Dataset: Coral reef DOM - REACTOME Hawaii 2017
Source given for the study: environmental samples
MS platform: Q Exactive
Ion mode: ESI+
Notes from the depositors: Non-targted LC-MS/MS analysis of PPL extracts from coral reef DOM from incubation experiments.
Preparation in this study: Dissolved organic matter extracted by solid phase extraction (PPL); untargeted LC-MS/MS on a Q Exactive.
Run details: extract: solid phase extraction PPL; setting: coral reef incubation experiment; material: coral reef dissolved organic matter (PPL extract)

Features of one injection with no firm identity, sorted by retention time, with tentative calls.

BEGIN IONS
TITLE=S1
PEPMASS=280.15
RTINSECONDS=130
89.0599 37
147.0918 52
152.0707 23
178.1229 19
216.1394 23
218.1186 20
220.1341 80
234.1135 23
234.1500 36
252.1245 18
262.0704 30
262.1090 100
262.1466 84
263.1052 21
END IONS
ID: Low-mass fragments fit 89.0599 C4H9O2+. Possible markers: 89.0599 (polyethylene glycol unit). Formula: undetermined. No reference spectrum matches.

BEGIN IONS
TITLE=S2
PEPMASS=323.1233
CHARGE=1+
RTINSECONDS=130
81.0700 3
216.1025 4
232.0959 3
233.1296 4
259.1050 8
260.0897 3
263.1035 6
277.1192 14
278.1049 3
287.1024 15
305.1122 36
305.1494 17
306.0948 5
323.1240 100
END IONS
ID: Low-mass fragments fit 81.0700 C6H9+. Formula: undetermined. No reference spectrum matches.

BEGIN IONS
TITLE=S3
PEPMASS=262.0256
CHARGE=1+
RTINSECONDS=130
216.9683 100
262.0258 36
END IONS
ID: Reads as inorganic or metal-containing ion. A better scan would help confirm this. (p = 0.78)

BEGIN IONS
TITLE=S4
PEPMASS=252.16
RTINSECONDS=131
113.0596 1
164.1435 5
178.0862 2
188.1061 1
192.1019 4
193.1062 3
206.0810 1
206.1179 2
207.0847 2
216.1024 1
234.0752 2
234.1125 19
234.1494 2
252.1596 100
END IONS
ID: Low-mass fragments fit 164.1435 C11H18N+. Formula: undetermined. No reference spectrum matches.

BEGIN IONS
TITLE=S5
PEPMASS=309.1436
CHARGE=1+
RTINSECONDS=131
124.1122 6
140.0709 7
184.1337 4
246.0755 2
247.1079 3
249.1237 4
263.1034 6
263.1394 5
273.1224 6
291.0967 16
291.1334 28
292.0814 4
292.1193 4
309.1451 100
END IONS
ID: Low-mass fragments fit 140.0709 C7H10NO2+, 124.1122 C8H14N+. Formula: undetermined. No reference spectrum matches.

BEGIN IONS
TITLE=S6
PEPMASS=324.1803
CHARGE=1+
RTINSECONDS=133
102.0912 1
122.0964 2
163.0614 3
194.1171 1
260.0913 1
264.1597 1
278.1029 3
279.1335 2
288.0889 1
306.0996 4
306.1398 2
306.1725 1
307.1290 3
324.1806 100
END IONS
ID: Low-mass fragments fit 122.0964 C8H12N+, 102.0912 C5H12NO+. Formula: undetermined. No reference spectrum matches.

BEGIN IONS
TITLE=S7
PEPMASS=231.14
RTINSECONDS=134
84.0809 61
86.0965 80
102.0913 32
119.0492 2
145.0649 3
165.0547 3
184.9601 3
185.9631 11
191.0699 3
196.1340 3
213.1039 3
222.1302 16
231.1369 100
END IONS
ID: Formula: undetermined. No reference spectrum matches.

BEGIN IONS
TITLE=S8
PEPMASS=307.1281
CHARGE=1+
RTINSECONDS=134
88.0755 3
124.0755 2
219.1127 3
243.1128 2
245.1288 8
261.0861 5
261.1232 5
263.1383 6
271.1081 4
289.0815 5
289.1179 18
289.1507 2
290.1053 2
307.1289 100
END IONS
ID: Low-mass fragments fit 124.0755 C7H10NO+, 88.0755 C4H10NO+. Formula: undetermined. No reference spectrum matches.

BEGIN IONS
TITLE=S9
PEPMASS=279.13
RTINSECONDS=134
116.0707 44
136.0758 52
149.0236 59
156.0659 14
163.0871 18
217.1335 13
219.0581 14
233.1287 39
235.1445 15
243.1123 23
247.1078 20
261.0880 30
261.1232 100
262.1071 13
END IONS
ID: Low-mass fragments fit 156.0659 C7H10NO3+, 136.0758 C8H10NO+, 116.0707 C5H10NO2+. Possible markers: 136.0758 (tyrosine immonium). Formula: undetermined. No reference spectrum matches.

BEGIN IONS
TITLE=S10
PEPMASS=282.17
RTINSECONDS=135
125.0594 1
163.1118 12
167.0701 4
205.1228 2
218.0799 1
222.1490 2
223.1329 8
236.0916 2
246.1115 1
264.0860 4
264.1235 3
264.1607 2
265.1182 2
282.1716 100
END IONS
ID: Low-mass fragments fit 163.1118 C11H15O+. Formula: undetermined. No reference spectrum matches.

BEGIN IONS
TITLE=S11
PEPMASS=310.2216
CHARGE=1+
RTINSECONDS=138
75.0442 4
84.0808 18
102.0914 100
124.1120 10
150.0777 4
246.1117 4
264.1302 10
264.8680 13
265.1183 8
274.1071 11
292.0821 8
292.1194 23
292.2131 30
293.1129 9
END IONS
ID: Low-mass fragments fit 124.1120 C8H14N+, 102.0914 C5H12NO+, 84.0808 C5H10N+. Possible markers: 84.0808 (lysine or pipecolate immonium). Formula: undetermined. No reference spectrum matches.

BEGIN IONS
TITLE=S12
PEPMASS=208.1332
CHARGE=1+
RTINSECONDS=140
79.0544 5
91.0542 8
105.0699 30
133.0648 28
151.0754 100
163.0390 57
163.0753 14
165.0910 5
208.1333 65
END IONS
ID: Low-mass fragments fit 105.0699 C8H9+, 91.0542 C7H7+, 79.0544 C6H7+. Formula: undetermined. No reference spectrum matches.

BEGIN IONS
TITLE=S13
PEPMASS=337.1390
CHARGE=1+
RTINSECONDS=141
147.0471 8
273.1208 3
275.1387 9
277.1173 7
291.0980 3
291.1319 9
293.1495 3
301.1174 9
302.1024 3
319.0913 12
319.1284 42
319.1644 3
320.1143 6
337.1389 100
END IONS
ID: Formula: undetermined. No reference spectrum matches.

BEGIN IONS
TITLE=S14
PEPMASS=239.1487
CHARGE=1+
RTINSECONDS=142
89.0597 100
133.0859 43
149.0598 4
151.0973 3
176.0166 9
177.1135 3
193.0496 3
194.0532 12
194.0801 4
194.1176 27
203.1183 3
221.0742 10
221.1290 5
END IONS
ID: Low-mass fragments fit 133.0859 C6H13O3+, 89.0597 C4H9O2+. Possible markers: 133.0859 (polyethylene glycol unit), 89.0597 (polyethylene glycol unit). Formula: undetermined. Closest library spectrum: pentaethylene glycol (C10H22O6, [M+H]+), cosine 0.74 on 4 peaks; too weak to name it.

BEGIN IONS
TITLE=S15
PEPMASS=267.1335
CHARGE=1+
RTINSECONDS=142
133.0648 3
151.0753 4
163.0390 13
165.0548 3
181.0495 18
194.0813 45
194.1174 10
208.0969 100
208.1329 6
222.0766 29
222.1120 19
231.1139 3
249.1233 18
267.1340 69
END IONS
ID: Likely calcium adduct ion: CaC7H23N4O4+. (p = 0.64)

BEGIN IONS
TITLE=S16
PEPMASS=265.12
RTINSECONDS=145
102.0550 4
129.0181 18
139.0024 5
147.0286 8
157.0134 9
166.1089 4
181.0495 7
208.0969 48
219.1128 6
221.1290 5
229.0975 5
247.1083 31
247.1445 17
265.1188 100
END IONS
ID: Low-mass fragments fit 102.0550 C4H8NO2+. Formula: undetermined. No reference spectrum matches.

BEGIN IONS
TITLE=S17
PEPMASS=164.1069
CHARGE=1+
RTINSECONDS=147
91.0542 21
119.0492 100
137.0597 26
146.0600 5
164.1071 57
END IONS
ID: Low-mass fragments fit 91.0542 C7H7+. Possible markers: 91.0542 (benzyl or tropylium). Formula: undetermined. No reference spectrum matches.

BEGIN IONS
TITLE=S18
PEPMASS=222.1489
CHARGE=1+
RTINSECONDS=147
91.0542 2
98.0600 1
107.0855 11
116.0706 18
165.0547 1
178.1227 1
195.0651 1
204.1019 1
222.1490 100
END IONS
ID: Low-mass fragments fit 116.0706 C5H10NO2+, 107.0855 C8H11+, 91.0542 C7H7+. Formula: undetermined. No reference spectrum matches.

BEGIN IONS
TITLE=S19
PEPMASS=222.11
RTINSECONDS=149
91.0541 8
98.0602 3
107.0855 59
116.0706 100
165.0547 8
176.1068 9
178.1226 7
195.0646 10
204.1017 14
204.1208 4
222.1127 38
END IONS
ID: Low-mass fragments fit 116.0706 C5H10NO2+, 107.0855 C8H11+. Formula: undetermined. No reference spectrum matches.

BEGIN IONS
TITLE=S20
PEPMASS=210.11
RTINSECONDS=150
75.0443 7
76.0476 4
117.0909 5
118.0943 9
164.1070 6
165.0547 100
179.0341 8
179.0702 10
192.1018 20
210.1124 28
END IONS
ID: Low-mass fragments fit 117.0909 C6H13O2+, 75.0443 C3H7O2+. Formula: undetermined. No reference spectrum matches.

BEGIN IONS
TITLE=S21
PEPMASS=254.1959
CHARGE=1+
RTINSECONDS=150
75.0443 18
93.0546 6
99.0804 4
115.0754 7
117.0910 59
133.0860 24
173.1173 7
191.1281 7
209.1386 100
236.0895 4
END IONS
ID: Low-mass fragments fit 93.0546 C3H9O3+. Formula: undetermined. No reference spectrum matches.

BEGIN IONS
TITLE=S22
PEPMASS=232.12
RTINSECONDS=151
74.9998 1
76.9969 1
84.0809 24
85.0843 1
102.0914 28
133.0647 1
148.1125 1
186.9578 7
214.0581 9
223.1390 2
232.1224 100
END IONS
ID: Low-mass fragments fit 102.0914 C5H12NO+, 84.0809 C5H10N+. Possible markers: 84.0809 (lysine or pipecolate immonium). Formula: undetermined. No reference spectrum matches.

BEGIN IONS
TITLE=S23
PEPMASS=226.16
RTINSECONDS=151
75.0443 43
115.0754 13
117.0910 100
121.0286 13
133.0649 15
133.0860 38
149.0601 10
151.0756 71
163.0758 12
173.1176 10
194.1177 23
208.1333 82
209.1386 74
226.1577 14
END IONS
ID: Formula: undetermined. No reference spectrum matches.

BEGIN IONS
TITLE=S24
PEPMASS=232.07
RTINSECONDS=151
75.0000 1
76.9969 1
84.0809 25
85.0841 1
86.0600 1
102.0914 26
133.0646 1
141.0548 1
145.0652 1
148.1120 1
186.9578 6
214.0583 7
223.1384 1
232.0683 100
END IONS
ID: Low-mass fragments fit 84.0809 C5H10N+. Possible markers: 84.0809 (lysine or pipecolate immonium). Formula: undetermined. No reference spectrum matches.

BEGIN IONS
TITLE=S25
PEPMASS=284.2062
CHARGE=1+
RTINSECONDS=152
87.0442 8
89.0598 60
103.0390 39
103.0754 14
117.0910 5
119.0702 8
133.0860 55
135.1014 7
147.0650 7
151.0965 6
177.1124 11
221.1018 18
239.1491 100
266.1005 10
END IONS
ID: Low-mass fragments fit 151.0965 C6H15O4+, 135.1014 C6H15O3+. Formula: undetermined. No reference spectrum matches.

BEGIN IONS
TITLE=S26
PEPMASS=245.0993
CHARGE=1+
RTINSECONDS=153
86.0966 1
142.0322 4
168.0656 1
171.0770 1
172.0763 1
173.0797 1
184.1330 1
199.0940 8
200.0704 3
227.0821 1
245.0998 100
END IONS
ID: Low-mass fragments fit 171.0770 C7H11N2O3+, 168.0656 C8H10NO3+, 86.0966 C5H12N+. Possible markers: 86.0966 (leucine or isoleucine immonium). Formula: undetermined. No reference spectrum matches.

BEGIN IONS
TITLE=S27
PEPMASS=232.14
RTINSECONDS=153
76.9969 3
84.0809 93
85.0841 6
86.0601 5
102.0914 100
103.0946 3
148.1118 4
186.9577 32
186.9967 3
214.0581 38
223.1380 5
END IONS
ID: Formula: undetermined. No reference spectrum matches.

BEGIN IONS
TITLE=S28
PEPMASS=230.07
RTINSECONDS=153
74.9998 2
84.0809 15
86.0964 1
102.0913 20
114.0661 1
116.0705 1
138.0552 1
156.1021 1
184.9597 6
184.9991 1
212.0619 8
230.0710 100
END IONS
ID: Low-mass fragments fit 138.0552 C7H8NO2+, 102.0913 C5H12NO+, 84.0809 C5H10N+. Possible markers: 84.0809 (lysine or pipecolate immonium). Formula: undetermined. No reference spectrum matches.

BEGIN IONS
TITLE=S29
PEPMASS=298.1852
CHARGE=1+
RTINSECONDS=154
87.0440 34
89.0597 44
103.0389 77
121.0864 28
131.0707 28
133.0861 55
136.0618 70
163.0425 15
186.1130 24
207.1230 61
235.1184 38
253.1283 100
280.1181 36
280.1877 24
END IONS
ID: Low-mass fragments fit 133.0861 C6H13O3+, 121.0864 C5H13O3+, 89.0597 C4H9O2+, 87.0440 C4H7O2+. Possible markers: 133.0861 (polyethylene glycol unit), 89.0597 (polyethylene glycol unit). Formula: undetermined. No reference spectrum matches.
